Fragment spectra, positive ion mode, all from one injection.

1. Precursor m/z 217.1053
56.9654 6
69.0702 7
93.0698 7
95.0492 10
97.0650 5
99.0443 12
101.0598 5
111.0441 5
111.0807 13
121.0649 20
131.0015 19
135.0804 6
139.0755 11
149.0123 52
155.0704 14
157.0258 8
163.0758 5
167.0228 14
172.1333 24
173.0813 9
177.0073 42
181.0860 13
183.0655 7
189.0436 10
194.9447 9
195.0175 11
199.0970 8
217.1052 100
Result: Best ion formula, uncertain: C9H14N4NaO+. A better scan would help confirm this. Much of the strong signal is not assigned to this ion. Retention time: 56 s.

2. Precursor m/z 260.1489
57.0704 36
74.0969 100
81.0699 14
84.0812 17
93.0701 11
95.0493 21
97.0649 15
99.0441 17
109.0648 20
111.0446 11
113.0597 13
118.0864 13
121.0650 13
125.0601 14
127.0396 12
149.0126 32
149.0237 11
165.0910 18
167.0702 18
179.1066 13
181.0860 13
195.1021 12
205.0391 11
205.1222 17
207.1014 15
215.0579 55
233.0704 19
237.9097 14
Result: Mass differences fit C8H13NO5 to 57.0704. Best ion formula, uncertain: C12H22NO5+. Retention time: 54 s.

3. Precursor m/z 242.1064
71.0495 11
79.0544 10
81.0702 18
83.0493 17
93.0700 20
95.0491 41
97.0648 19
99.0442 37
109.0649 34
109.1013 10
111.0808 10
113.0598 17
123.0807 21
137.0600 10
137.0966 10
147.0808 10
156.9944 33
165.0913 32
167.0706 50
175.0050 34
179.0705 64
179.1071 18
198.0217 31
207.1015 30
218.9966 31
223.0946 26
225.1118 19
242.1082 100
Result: Low-mass fragments fit 137.0966 C9H13O+, 123.0807 C8H11O+, 111.0808 C7H11O+, 93.0700 C7H9+, 83.0493 C5H7O+, 81.0702 C6H9+, 79.0544 C6H7+, 71.0495 C4H7O+. No formula scored well. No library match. Retention time: 55 s.

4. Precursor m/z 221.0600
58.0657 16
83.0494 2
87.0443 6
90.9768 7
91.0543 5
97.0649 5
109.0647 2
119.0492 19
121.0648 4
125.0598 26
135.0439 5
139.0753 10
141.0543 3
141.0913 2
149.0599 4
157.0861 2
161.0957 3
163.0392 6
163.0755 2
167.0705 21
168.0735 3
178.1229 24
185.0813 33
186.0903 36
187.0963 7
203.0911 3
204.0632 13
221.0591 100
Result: Best ion formula, uncertain: C10H10ClN4+. A better scan would help confirm this. Retention time: 57 s.

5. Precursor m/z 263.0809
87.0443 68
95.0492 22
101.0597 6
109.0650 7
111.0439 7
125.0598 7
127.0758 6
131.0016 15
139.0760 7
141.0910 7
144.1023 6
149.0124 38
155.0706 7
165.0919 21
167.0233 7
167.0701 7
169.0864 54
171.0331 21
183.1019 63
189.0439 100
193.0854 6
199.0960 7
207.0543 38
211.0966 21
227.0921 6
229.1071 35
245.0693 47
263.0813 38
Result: Low-mass fragments fit 155.0706 C8H11O3+, 144.1023 C7H14NO2+, 127.0758 C7H11O2+, 109.0650 C7H9O+, 87.0443 C4H7O2+. No formula scored well. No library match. Retention time: 56 s.

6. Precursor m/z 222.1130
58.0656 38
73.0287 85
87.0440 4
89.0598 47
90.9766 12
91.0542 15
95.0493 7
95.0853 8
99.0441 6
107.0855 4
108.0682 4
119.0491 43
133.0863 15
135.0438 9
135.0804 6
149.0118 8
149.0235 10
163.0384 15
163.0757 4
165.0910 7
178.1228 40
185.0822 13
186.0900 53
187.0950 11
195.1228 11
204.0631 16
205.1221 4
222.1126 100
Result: Mass differences fit CO2 to 178.1228. Fragments: 178.1228 C11H16NO+, 119.0491 C8H7O+, 73.0287 C3H5O2+, 58.0656 C3H8N+. Best ion formula, uncertain: C12H16NO3+. Retention time: 56 s.

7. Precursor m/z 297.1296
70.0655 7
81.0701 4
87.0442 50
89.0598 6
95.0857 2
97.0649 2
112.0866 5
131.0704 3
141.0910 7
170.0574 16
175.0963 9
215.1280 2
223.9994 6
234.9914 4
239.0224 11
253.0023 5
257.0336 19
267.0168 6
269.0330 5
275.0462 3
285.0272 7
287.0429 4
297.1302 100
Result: Low-mass fragments fit 112.0866 C5H10N3+, 89.0598 C4H9O2+, 87.0442 C4H7O2+, 81.0701 C6H9+, 70.0655 C4H8N+. No formula scored well. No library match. Retention time: 58 s.

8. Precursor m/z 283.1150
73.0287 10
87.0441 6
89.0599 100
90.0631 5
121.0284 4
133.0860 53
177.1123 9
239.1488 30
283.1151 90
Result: Best ion formula, uncertain: C12H20NaO6+. Retention time: 54 s.

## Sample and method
Source: Homo sapiens
Instrument: Q Exactive
Method: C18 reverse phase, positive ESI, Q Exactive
Time: day 5
Extract: ethanol-water (9:1)
Material: feces
Keywords: SEED, untargeted metabolomics, fecal
Accession: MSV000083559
